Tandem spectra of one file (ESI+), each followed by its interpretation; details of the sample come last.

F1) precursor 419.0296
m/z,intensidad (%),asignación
230.0575,20.59,C13H10O4+•
259.0601,15.30,C14H11O5+
281.0208,43.53,C13H10ClO5+
307.0370,13.62,C15H12ClO5+
313.0031,40.62,C14H11Cl2O4+
325.0042,23.89,
326.9818,18.70,C14H9Cl2O5+ loss of C3H8O3
334.0238,31.35,C16H11ClO6+•
340.9977,99.27,C15H11Cl2O5+ loss of C2H6O3
344.9932,25.02,C14H11Cl2O6+ loss of C3H6O2
359.0084,100.00,C15H13Cl2O6+ loss of C2H4O2
368.9926,51.22,C16H11Cl2O6+ loss of CH6O2
401.0188,91.94,C17H15Cl2O7+ loss of H2O
419.0291,30.86,C17H17Cl2O8+ (precursor)
What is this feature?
Ion formula probably C17H17Cl2O8+. Estimated probability 0.53. Eluted at 252 s.

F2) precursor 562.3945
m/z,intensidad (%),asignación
58.0655,6.06,C3H8N+
60.0812,3.21,
144.1020,9.92,C7H14NO2+
162.1124,3.28,
236.1492,100.00,C10H22NO5+
372.2375,3.38,
390.2483,10.89,C19H36NO7+
412.2685,7.94,
444.2957,9.94,C23H42NO7+
494.3480,14.32,C28H48NO6+ loss of CH8O3
512.3588,16.52,C28H50NO7+ loss of CH6O2
526.3733,3.94,
Identity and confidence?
Ion formula probably C29H56NO9+. Estimated probability 0.51. Eluted at 256 s.

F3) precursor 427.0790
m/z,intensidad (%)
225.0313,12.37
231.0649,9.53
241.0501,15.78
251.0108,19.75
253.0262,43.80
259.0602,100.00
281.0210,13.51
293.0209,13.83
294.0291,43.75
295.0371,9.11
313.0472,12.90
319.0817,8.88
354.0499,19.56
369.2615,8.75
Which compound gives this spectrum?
Mass differences fit C6H10O4 to 281.0210. Candidate ion formulas, none certain: C19H20ClO9+, score 0.36; C23H16NaO7+, score 0.30; C18H20O10P+, score 0.28. Eluted at 262 s.

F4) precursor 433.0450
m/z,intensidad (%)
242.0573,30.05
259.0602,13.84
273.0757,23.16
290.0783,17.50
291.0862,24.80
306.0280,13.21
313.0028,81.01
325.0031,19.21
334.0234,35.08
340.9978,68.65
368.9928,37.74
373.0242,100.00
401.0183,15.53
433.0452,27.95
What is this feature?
Likely metal adduct ion. Estimated probability 0.78. Eluted at 266 s.

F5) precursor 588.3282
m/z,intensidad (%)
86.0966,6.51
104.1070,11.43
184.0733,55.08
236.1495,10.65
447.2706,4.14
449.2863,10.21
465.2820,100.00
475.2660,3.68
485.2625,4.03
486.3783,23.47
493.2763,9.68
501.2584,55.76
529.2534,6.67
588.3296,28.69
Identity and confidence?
By mass alone: 104.1070 C5H14NO+, 86.0966 C5H12N+. Eluted at 268 s.

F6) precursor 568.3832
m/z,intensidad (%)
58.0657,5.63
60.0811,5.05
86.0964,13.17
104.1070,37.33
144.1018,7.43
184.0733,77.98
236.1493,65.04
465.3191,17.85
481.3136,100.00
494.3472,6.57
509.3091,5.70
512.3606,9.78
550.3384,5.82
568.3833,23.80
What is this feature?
By mass alone: 144.1018 C7H14NO2+, 104.1070 C5H14NO+, 86.0964 C5H12N+, 60.0811 C3H10N+. Commonly read as 104.1070 (choline), though other structures fit. Eluted at 280 s.

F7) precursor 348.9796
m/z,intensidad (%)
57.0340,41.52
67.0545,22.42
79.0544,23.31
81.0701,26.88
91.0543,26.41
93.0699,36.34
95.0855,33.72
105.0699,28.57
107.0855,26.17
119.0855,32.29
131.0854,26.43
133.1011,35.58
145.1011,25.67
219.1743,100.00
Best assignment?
By mass alone: 119.0855 C9H11+, 107.0855 C8H11+, 105.0699 C8H9+, 95.0855 C7H11+, 93.0699 C7H9+, 91.0543 C7H7+, 81.0701 C6H9+, 79.0544 C6H7+, 67.0545 C5H7+. Commonly read as 91.0543 (benzyl or tropylium), though other structures fit. Eluted at 280 s.

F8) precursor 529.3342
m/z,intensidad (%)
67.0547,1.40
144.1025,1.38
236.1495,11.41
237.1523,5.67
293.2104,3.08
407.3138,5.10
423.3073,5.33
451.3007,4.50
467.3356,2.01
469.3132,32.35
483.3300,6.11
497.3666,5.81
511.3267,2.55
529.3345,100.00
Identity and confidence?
Mass differences fit C2H4O2 to 469.3132. Eluted at 283 s.

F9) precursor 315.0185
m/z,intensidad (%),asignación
173.0596,24.02,C11H9O2+
189.0546,26.51,C11H9O3+
190.0624,33.35,C11H10O3+•
195.0208,23.67,C10H8ClO2+
209.0363,55.52,C11H10ClO2+
214.0625,50.05,C13H10O3+•
232.0730,48.19,C13H12O4+•
237.0312,100.00,C12H10ClO3+ loss of C2H3ClO
247.0597,16.19,
262.0388,28.78,C14H11ClO3+•
269.0129,16.13,C13H11Cl2O2+ loss of CH2O2
273.0079,65.97,C12H11Cl2O3+ loss of C2H2O
297.0080,68.21,C14H11Cl2O3+ loss of H2O
315.0186,60.69,C14H13Cl2O4+ (precursor)
What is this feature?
Ion formula probably C14H13Cl2O4+. Estimated probability 0.70. Eluted at 284 s.

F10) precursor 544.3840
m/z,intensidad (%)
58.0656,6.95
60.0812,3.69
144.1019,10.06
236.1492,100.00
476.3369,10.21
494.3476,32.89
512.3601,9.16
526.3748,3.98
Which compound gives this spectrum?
Candidate ion formulas, none certain: C29H54NO8+, score 0.89. Top candidate: [M+H]+ of C29H53NO8. Assuming C29H54NO8+: assigned ions: 494.3476 C28H48NO6+, 476.3369 C28H46NO5+, 236.1492 C10H22NO5+, 144.1019 C7H14NO2+, 58.0656 C3H8N+. Eluted at 290 s.

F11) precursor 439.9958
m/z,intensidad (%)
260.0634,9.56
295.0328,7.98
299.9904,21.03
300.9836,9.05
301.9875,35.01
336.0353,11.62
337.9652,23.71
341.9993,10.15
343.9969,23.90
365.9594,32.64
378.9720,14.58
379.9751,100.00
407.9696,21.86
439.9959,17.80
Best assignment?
Mass differences fit CH4O to 407.9696, C2H4O2 to 379.9751. Eluted at 292 s.

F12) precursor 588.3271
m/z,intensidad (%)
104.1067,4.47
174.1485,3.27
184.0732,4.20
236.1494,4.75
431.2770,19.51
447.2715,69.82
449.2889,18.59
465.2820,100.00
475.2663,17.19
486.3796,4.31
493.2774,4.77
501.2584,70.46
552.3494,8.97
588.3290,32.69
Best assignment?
Candidate ion formulas, none certain: C27H52NNaO9P+, score 0.17. Eluted at 295 s.

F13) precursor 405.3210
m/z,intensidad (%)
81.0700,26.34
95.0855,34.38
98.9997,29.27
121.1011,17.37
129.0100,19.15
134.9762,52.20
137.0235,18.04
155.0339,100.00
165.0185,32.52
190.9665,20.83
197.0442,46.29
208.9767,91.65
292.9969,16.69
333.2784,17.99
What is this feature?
By mass alone: 155.0339 C7H7O4+, 95.0855 C7H11+, 81.0700 C6H9+. Eluted at 299 s.

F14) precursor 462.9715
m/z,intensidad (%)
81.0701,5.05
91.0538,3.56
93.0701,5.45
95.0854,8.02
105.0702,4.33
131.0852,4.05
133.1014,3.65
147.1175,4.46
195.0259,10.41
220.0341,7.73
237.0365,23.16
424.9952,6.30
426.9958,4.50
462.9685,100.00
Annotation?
Mass differences fit HCl to 426.9958. By mass alone: 105.0702 C8H9+, 95.0854 C7H11+, 93.0701 C7H9+, 91.0538 C7H7+, 81.0701 C6H9+. Commonly read as 91.0538 (benzyl or tropylium), though other structures fit. Eluted at 299 s.

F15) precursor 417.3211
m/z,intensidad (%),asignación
57.0704,63.92,C4H9+
67.0546,46.12,C5H7+
81.0701,76.76,C6H9+
93.0699,46.29,C7H9+
95.0854,63.77,C7H11+
105.0699,40.43,C8H9+
109.1014,43.07,C8H13+
119.0854,40.48,C9H11+
121.1013,43.58,
133.1012,86.38,
147.1171,48.85,
229.1429,38.62,C12H21O4+
345.2794,100.00,C23H37O2+ loss of H8O4
363.2894,72.95,C23H39O3+ loss of 3 H2O
What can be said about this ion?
Ion formula probably C23H45O6+. Estimated probability 0.63. Eluted at 299 s.

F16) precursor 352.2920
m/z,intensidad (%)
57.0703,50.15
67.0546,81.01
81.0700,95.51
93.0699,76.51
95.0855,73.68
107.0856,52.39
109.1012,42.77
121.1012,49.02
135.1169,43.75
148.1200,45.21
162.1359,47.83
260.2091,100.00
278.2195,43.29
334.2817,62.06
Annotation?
Mass differences fit H2O to 334.2817. By mass alone: 109.1012 C8H13+, 107.0856 C8H11+, 95.0855 C7H11+, 93.0699 C7H9+, 81.0700 C6H9+, 67.0546 C5H7+. Eluted at 300 s.

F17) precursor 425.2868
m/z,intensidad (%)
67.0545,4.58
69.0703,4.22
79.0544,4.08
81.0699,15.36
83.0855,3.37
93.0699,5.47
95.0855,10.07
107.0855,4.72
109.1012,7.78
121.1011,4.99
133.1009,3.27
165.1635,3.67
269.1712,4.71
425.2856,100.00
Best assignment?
By mass alone: 165.1635 C12H21+, 109.1012 C8H13+, 107.0855 C8H11+, 95.0855 C7H11+, 93.0699 C7H9+, 83.0855 C6H11+, 81.0699 C6H9+, 79.0544 C6H7+, 69.0703 C5H9+, 67.0545 C5H7+. Eluted at 304 s.

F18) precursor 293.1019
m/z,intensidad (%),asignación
67.0545,10.78,C5H7+
81.0700,14.51,C6H9+
93.0699,13.06,C7H9+
95.0491,26.49,C6H7O+
95.0855,12.32,C7H11+
107.0855,11.90,C8H11+
149.0962,13.89,C10H13O+
151.1117,24.06,
163.1117,13.84,C11H15O+
177.1275,12.08,C12H17O+
215.0701,12.39,C13H11O3+ loss of C2H6O3
233.0808,100.00,C13H13O4+ loss of C2H4O2
275.2005,25.68,
293.1018,31.35,C15H17O6+ (precursor)
Which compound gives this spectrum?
Ion formula probably C15H17O6+. Estimated probability 0.87. Eluted at 311 s.

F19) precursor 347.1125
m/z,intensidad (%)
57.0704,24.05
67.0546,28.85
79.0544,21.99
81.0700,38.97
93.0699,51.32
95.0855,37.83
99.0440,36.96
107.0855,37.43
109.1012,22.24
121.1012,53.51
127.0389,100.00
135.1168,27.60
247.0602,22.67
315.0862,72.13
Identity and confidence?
Mass differences fit CH4O to 315.0862. Candidate ion formulas, none certain: C18H19O7+, score 0.89. Top candidate: [M+H]+ of C18H18O7. Assuming C18H19O7+: fragment formulas: 315.0862 C17H15O6+, 247.0602 C13H11O5+, 127.0389 C6H7O3+, 109.1012 C8H13+, 107.0855 C8H11+, 99.0440 C5H7O2+, 95.0855 C7H11+, 93.0699 C7H9+, 81.0700 C6H9+, 79.0544 C6H7+, 67.0546 C5H7+, 57.0704 C4H9+. Eluted at 315 s.

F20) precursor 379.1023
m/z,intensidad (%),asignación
81.0699,8.29,C6H9+
95.0854,8.00,C7H11+
233.0812,14.86,C13H13O4+
241.0500,10.50,C14H9O4+
259.0600,100.00,C14H11O5+
260.0681,19.02,C14H12O5+•
275.0909,8.88,C15H15O5+
277.0706,8.30,C14H13O6+
287.0555,16.60,C15H11O6+ loss of C3H8O3
291.0862,48.63,C15H15O6+ loss of C3H4O3
303.0872,9.33,C16H15O6+ loss of C2H4O3
319.0812,45.14,C16H15O7+ loss of C2H4O2
347.0771,7.21,C17H15O8+ loss of CH4O
379.1031,25.37,C18H19O9+ (precursor)
Which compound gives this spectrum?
Likely formula C18H18O9 ([M+H]+, ion C18H19O9+). Estimated probability 0.83. Eluted at 315 s.

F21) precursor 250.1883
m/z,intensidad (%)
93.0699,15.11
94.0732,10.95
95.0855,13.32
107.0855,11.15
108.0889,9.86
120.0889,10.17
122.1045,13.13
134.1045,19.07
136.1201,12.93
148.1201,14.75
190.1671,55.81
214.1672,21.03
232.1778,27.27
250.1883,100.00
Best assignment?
The ion is C16H25O2+. What was isolated is the M+1 isotope of that ion. Eluted at 316 s.

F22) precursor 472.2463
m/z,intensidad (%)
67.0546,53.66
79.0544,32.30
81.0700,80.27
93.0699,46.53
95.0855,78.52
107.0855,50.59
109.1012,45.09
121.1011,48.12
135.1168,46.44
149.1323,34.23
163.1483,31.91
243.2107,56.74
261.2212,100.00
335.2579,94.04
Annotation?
Candidate ion formulas, none certain: C23H39NO7P+, score 0.60. Top candidate: [M+H]+ of C23H38NO7P. Assuming C23H39NO7P+: assigned ions: 335.2579 C21H35O3+, 261.2212 C18H29O+, 243.2107 C18H27+, 163.1483 C12H19+, 149.1323 C11H17+, 109.1012 C8H13+, 107.0855 C8H11+, 95.0855 C7H11+, 93.0699 C7H9+, 81.0700 C6H9+, 79.0544 C6H7+, 67.0546 C5H7+. Eluted at 321 s.

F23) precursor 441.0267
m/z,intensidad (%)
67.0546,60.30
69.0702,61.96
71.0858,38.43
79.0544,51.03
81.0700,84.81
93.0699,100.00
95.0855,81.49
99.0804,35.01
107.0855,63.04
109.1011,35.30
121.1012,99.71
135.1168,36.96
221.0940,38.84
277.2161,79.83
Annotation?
By mass alone: 109.1011 C8H13+, 107.0855 C8H11+, 99.0804 C6H11O+, 95.0855 C7H11+, 93.0699 C7H9+, 81.0700 C6H9+, 79.0544 C6H7+, 71.0858 C5H11+, 69.0702 C5H9+, 67.0546 C5H7+. Candidate ion formulas, none certain: C21H18BrN2O2S+, score 0.20; C15H19BrN2NaO7+, score 0.10. Eluted at 326 s.

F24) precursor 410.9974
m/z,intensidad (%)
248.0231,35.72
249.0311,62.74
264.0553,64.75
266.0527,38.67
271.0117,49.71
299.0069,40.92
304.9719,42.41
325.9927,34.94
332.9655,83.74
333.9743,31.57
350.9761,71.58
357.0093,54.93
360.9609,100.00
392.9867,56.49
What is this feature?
Mass differences fit H2O to 392.9867, C2H4O2 to 350.9761. Eluted at 328 s.

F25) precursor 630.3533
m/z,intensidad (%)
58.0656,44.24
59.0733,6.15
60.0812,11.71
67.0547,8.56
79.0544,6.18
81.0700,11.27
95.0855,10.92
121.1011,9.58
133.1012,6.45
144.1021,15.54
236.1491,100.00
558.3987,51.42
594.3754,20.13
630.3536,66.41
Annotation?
Mass differences fit HCl to 594.3754. By mass alone: 144.1021 C7H14NO2+, 95.0855 C7H11+, 81.0700 C6H9+, 79.0544 C6H7+, 60.0812 C3H10N+, 58.0656 C3H8N+. Eluted at 329 s.

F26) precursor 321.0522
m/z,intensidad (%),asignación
133.0647,9.11,C9H9O+
175.0388,9.25,C10H7O3+
187.0753,7.45,C12H11O2+
201.0546,7.28,C12H9O3+
215.0701,10.52,C13H11O3+
217.0857,7.48,C13H13O3+
229.0858,8.69,C14H13O3+ loss of C2HClO2
233.0444,12.05,C12H9O5+ loss of C4H5Cl
243.0651,33.69,C14H11O4+ loss of C2H3ClO
253.0262,34.06,C12H10ClO4+ loss of C4H4O
257.0807,28.32,C15H13O4+ loss of CHClO
285.0754,14.00,C16H13O5+ loss of HCl
293.0602,12.73,
321.0525,100.00,C16H14ClO5+ (precursor)
Which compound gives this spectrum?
Likely formula C16H13ClO5 ([M+H]+, ion C16H14ClO5+). Estimated probability 0.75. Eluted at 331 s.

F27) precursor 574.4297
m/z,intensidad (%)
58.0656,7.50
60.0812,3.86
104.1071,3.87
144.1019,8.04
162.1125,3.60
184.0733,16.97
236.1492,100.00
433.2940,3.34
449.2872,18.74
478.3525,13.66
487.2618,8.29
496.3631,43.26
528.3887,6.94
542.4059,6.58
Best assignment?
By mass alone: 144.1019 C7H14NO2+, 58.0656 C3H8N+. Candidate ion formulas, none certain: C31H60NO8+, score 0.14. Eluted at 334 s.

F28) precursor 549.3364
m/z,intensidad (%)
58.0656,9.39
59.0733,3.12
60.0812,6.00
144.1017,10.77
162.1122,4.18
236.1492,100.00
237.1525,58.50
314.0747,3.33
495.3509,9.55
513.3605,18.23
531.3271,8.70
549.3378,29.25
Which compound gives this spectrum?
Mass differences fit HCl to 513.3605. By mass alone: 144.1017 C7H14NO2+, 60.0812 C3H10N+, 58.0656 C3H8N+. Candidate ion formulas, none certain: C30H49N2O5S+, score 0.21. Eluted at 339 s.

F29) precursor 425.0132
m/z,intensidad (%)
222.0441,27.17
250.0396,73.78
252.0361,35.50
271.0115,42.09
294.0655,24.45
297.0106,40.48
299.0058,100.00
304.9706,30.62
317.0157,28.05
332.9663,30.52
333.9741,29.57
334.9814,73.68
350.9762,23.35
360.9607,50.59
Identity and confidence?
Not annotated. Eluted at 343 s.

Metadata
Source given for the study: environmental samples
MS platform: Q Exactive
Method: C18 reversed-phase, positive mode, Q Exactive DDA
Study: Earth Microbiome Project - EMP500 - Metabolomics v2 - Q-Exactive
